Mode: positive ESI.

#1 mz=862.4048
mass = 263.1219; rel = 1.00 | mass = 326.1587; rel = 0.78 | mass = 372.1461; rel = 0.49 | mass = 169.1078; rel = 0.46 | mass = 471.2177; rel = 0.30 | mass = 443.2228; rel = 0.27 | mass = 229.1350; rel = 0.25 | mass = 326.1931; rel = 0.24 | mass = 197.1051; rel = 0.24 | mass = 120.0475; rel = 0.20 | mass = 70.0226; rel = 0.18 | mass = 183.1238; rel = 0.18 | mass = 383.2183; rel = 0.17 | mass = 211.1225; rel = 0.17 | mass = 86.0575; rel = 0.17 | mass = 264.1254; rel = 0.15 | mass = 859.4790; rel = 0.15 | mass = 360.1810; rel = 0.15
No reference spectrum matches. No formula scored well. Low-mass fragments fit 169.1078 C7H13N4O+. Retention 3.3 min.

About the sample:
Organism: Paenibacillus
Acquired on: impact HD
Medium: Nutrient Broth
Treatment: coffee extract
Time: 96 h
Material: bacterial culture extract
Data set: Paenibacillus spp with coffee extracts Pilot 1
